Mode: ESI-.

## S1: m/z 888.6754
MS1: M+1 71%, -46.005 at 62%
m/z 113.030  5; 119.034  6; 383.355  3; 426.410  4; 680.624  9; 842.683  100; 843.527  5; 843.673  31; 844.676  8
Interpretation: The ion is C49H94NO12-. This scan alone may not settle the call. Elutes at 5.3 min. Energy setting: 20.

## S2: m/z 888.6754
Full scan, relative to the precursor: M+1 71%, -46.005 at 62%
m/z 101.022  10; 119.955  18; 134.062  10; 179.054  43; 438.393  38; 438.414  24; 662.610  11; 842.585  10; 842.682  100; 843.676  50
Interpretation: The ion is C49H94NO12-. Elutes at 5.3 min. Energy setting: 20.

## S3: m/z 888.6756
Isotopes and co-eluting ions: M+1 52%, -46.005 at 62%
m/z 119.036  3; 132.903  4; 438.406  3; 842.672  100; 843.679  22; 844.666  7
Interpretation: The ion is C49H94NO12-. Likely class: Sphingolipids. This scan alone may not settle the call. Elutes at 5.3 min. Energy setting: 20.
Assigned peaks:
m/z 842.672 C48H92NO10- (CH2O2 lost)

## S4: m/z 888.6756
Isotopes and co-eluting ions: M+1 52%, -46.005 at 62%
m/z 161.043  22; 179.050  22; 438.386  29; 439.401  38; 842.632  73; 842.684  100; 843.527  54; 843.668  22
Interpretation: Ion formula probably C49H94NO12-. Elutes at 5.3 min. Energy setting: 20.

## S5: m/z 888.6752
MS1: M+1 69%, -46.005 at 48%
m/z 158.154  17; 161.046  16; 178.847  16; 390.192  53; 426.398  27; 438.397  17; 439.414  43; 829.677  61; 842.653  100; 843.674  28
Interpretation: The ion is C49H94NO12-. Likely class: Sphingolipids. This scan alone may not settle the call. Elutes at 5.3 min. Energy setting: 20.
Assigned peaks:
m/z 829.677 C48H93O10- (CHNO2 lost)
m/z 439.414 C28H55O3-
m/z 438.397 C27H52NO3-
m/z 426.398 C26H52NO3-
m/z 390.192 C21H28NO6-
m/z 161.046 C6H9O5-
m/z 158.154 C9H20NO-

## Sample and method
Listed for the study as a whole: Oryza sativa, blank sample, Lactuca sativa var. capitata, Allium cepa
Mass spectrometer: Waters Xevo G2 Q-Tof
This injection: organism: Malus domestica; tissue: fruit storage parenchyma(fruit flesh)
Data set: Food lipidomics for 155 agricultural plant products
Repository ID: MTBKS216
